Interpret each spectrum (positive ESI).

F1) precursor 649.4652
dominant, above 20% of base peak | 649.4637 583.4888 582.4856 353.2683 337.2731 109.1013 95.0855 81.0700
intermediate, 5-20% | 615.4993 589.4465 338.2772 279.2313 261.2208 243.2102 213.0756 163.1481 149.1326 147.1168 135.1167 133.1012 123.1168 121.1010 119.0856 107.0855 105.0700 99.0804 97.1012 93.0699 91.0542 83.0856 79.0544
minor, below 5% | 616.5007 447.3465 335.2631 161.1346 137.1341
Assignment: C36H66NaO8+; most likely C36H66O8 as [M+Na]+. No structure assigned. This ion alone may not settle the call. Observed at 6.7 min.
Peak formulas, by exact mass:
m/z 649.4637 C36H66NaO8+ (precursor)
m/z 261.2208 C18H29O+
m/z 243.2102 C18H27+
m/z 213.0756 C10H13O5+
m/z 163.1481 C12H19+
m/z 149.1326 C11H17+
m/z 147.1168 C11H15+
m/z 135.1167 C10H15+
m/z 133.1012 C10H13+
m/z 123.1168 C9H15+
m/z 121.1010 C9H13+
m/z 119.0856 C9H11+
m/z 109.1013 C8H13+
m/z 107.0855 C8H11+
m/z 105.0700 C8H9+
m/z 99.0804 C6H11O+
m/z 97.1012 C7H13+
m/z 95.0855 C7H11+
m/z 93.0699 C7H9+
m/z 91.0542 C7H7+
m/z 83.0856 C6H11+
m/z 81.0700 C6H9+
m/z 79.0544 C6H7+

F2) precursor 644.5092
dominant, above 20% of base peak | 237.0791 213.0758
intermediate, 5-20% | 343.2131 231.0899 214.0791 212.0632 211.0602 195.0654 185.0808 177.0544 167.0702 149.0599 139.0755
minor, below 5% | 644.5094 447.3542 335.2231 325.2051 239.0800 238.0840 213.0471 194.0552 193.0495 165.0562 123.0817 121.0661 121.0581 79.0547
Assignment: C36H70NO8+; most likely C36H66O8 as [M+NH4]+. No structure assigned. Observed at 6.7 min.
Peak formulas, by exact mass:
m/z 644.5094 C36H70NO8+ (precursor)
m/z 343.2131 C18H31O6+
m/z 231.0899 C13H13NO3+•
m/z 213.0758 C10H13O5+
m/z 211.0602 C10H11O5+
m/z 195.0654 C10H11O4+
m/z 193.0495 C10H9O4+
m/z 185.0808 C9H13O4+
m/z 177.0544 C10H9O3+
m/z 167.0702 C9H11O3+
m/z 149.0599 C9H9O2+
m/z 139.0755 C8H11O2+

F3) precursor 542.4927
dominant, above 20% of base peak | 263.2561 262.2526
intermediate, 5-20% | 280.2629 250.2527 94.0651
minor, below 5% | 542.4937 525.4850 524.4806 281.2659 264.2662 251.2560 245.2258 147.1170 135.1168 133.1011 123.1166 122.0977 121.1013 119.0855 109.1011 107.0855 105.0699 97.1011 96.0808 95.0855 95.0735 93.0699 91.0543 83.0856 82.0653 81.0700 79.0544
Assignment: A weak lead: Cer 36:4;O2, C36H65NO3, [M+H-H2O]+. Observed at 6.7 min.
Peak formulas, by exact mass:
m/z 542.4937 C36H64NO2+ (precursor)
m/z 280.2629 C18H34NO+
m/z 262.2526 C18H32N+
m/z 250.2527 C17H32N+
m/z 94.0651 C6H8N+
m/z 93.0699 C7H9+
m/z 81.0700 C6H9+

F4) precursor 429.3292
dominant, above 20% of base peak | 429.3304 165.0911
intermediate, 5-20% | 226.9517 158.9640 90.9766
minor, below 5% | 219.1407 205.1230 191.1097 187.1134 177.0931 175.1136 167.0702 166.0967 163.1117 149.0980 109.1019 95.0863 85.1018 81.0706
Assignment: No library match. Formula: undetermined. Small ions: 109.1019 C8H13+, 81.0706 C6H9+. Observed at 6.7 min.

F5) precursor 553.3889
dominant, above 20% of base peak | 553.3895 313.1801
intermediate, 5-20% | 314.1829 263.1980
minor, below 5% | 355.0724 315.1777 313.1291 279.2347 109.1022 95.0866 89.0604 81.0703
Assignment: C30H58NaO5S+; most likely C30H58O5S as [M+Na]+. No structure assigned. Observed at 6.7 min.
Peak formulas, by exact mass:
m/z 553.3895 C30H58NaO5S+ (precursor)
m/z 313.1801 C15H30NaO3S+
m/z 263.1980 C15H28NaO2+
m/z 81.0703 C6H9+
Ranked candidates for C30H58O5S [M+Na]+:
Didodecyl 3,3'-sulphinylbispropionate, CCCCCCCCCCCCOC(=O)CC[S+]([O-])CCC(=O)OCCCCCCCCCCCC 37%
none of these 63%

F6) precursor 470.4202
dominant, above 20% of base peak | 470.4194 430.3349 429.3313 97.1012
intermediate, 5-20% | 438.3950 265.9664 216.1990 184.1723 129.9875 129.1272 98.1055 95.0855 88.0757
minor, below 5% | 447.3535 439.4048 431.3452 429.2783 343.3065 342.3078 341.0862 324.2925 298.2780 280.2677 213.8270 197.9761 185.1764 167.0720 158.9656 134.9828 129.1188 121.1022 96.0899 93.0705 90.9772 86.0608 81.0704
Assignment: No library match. Formula: undetermined. Losses from the precursor: CH4O to 438.3950. Small ions: 97.1012 C7H13+, 95.0855 C7H11+, 88.0757 C4H10NO+. Observed at 6.7 min.

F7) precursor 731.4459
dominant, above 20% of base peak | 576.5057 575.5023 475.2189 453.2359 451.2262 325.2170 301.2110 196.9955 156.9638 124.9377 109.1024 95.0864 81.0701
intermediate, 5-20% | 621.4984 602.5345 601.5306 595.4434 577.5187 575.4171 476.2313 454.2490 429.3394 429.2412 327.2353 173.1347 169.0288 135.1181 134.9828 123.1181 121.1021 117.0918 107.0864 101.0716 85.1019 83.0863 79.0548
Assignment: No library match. Formula: undetermined. Small ions: 121.1021 C9H13+, 117.0918 C6H13O2+, 107.0864 C8H11+, 101.0716 C4H9N2O+, 95.0864 C7H11+, 85.1019 C6H13+, 83.0863 C6H11+, 81.0701 C6H9+, 79.0548 C6H7+. Observed at 6.7 min.

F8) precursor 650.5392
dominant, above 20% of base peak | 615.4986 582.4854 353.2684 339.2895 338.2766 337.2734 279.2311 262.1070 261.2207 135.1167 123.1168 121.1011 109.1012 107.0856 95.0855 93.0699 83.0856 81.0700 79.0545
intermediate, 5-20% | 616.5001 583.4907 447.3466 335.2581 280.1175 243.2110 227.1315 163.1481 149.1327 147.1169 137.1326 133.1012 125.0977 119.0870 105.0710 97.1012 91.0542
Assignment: Tentative composition C39H72NO6+. This ion alone may not settle the call. Observed at 6.7 min.
Peak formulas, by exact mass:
m/z 615.4986 C39H67O5+ (H2O + NH3 lost)
m/z 583.4907 C35H67O6+ (C4H5N lost)
m/z 447.3466 C28H47O4+
m/z 353.2684 C21H37O4+
m/z 339.2895 C21H39O3+
m/z 337.2734 C21H37O3+
m/z 335.2581 C21H35O3+
m/z 280.1175 C14H18NO5+
m/z 279.2311 C18H31O2+
m/z 262.1070 C14H16NO4+
m/z 261.2207 C18H29O+
m/z 243.2110 C18H27+
m/z 227.1315 C15H17NO+•
m/z 163.1481 C12H19+
m/z 149.1327 C11H17+
m/z 147.1169 C11H15+
m/z 137.1326 C10H17+
m/z 135.1167 C10H15+
m/z 133.1012 C10H13+
m/z 123.1168 C9H15+
m/z 121.1011 C9H13+
m/z 109.1012 C8H13+
m/z 107.0856 C8H11+
m/z 97.1012 C7H13+
m/z 95.0855 C7H11+
m/z 93.0699 C7H9+
m/z 91.0542 C7H7+
m/z 83.0856 C6H11+
m/z 81.0700 C6H9+
m/z 79.0545 C6H7+

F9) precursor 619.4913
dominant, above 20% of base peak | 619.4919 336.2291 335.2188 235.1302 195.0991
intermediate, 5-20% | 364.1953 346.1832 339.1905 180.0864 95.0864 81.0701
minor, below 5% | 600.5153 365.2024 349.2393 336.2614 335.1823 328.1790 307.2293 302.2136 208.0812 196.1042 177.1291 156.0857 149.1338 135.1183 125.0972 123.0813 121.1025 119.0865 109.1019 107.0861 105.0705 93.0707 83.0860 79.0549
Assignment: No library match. Formula: undetermined. Small ions: 95.0864 C7H11+, 81.0701 C6H9+. Observed at 6.7 min.

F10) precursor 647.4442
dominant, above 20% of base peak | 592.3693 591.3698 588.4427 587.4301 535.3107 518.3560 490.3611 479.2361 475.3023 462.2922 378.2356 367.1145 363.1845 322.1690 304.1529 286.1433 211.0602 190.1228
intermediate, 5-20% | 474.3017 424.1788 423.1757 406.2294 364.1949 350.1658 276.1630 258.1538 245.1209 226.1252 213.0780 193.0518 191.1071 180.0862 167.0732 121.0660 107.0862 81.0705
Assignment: The ion is C36H64NaO8+. This scan alone may not settle the call. Observed at 6.7 min.

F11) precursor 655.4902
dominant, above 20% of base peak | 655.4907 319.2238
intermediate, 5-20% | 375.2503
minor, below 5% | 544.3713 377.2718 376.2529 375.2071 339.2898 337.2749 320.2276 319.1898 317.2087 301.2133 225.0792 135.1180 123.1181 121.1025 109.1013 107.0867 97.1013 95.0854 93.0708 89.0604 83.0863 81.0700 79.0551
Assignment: C39H68NaO6+; most likely C39H68O6 as [M+Na]+. No structure assigned. Observed at 6.7 min.
Peak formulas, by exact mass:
m/z 655.4907 C39H68NaO6+ (precursor)
m/z 375.2503 C21H36NaO4+
m/z 339.2898 C21H39O3+
m/z 337.2749 C21H37O3+
m/z 319.2238 C18H32NaO3+
m/z 317.2087 C18H30NaO3+
m/z 301.2133 C18H30NaO2+
m/z 109.1013 C8H13+
m/z 95.0854 C7H11+
m/z 93.0708 C7H9+
m/z 83.0863 C6H11+
m/z 81.0700 C6H9+
m/z 79.0551 C6H7+

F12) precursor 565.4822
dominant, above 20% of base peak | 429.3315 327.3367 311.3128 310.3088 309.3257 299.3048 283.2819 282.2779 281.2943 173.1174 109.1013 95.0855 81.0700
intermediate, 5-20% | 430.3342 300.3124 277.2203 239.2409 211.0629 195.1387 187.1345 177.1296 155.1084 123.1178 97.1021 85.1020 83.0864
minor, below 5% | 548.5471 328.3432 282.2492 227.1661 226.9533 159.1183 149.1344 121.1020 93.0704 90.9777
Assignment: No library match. Formula: undetermined. Small ions: 123.1178 C9H15+, 109.1013 C8H13+, 97.1021 C7H13+, 95.0855 C7H11+, 85.1020 C6H13+, 83.0864 C6H11+, 81.0700 C6H9+. Observed at 6.7 min.

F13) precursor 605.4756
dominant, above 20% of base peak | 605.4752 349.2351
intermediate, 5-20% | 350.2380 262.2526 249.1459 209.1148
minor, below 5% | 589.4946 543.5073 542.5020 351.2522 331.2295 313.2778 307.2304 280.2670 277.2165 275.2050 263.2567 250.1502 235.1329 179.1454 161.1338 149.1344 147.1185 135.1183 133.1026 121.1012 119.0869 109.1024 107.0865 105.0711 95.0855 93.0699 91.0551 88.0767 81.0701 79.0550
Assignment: Tentative composition C35H66NaO6+. This scan alone may not settle the call. Observed at 6.7 min.
Peak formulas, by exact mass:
m/z 605.4752 C35H66NaO6+ (precursor)
m/z 349.2351 C19H34NaO4+
m/z 277.2165 C18H29O2+
m/z 249.1459 C13H22NaO3+
m/z 209.1148 C10H18NaO3+
m/z 121.1012 C9H13+
m/z 107.0865 C8H11+
m/z 95.0855 C7H11+
m/z 93.0699 C7H9+
m/z 81.0701 C6H9+

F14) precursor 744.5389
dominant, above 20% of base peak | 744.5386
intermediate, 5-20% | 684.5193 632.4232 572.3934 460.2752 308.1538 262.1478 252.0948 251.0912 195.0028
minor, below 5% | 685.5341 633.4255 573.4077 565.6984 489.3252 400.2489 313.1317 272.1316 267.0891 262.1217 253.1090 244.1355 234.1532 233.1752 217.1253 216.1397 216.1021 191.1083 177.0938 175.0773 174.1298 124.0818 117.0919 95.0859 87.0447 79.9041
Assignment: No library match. Formula: undetermined. Losses from the precursor: C2H4O2 to 684.5193. Small ions: 117.0919 C6H13O2+, 95.0859 C7H11+, 87.0447 C4H7O2+. Observed at 6.7 min.

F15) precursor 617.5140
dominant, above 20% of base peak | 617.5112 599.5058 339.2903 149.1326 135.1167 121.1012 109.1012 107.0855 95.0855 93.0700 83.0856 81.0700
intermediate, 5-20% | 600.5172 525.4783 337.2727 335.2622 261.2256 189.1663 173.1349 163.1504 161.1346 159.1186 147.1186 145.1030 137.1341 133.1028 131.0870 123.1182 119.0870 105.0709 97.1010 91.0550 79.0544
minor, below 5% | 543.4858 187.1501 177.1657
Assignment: Tentative composition C39H69O5+. Observed at 6.7 min.
Peak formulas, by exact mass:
m/z 617.5112 C39H69O5+ (precursor)
m/z 599.5058 C39H67O4+ (H2O lost)
m/z 339.2903 C21H39O3+
m/z 337.2727 C21H37O3+
m/z 149.1326 C11H17+
m/z 135.1167 C10H15+
m/z 121.1012 C9H13+
m/z 109.1012 C8H13+
m/z 107.0855 C8H11+
m/z 105.0709 C8H9+
m/z 97.1010 C7H13+
m/z 95.0855 C7H11+
m/z 93.0700 C7H9+
m/z 91.0550 C7H7+
m/z 83.0856 C6H11+
m/z 81.0700 C6H9+
m/z 79.0544 C6H7+

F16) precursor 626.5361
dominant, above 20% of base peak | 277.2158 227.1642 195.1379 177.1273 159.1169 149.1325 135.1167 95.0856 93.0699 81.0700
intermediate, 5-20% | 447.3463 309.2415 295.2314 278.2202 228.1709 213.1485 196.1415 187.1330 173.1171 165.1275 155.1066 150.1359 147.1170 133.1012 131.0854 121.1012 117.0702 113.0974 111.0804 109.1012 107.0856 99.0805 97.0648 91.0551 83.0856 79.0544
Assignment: C37H72NO6+; most likely C37H68O6 as [M+NH4]+. No structure assigned. Observed at 6.7 min.
Peak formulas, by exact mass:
m/z 309.2415 C19H33O3+
m/z 277.2158 C18H29O2+
m/z 227.1642 C13H23O3+
m/z 213.1485 C12H21O3+
m/z 195.1379 C12H19O2+
m/z 187.1330 C10H19O3+
m/z 177.1273 C12H17O+
m/z 173.1171 C9H17O3+
m/z 165.1275 C11H17O+
m/z 159.1169 C12H15+
m/z 155.1066 C9H15O2+
m/z 149.1325 C11H17+
m/z 147.1170 C11H15+
m/z 135.1167 C10H15+
m/z 133.1012 C10H13+
m/z 131.0854 C10H11+
m/z 121.1012 C9H13+
m/z 117.0702 C9H9+
m/z 111.0804 C7H11O+
m/z 109.1012 C8H13+
m/z 107.0856 C8H11+
m/z 99.0805 C6H11O+
m/z 97.0648 C6H9O+
m/z 95.0856 C7H11+
m/z 93.0699 C7H9+
m/z 91.0551 C7H7+
m/z 83.0856 C6H11+
m/z 81.0700 C6H9+
m/z 79.0544 C6H7+

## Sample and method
Species: Zea mays with Bacillus subtilis
Mass spectrometer: Q-Exactive
Preparation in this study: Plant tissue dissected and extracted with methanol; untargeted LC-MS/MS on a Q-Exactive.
Treatment: Bacillus subtilis inoculation
Extract: methanol
Material: corn plant tissue
Title: Corn-Bacillus Interaction V
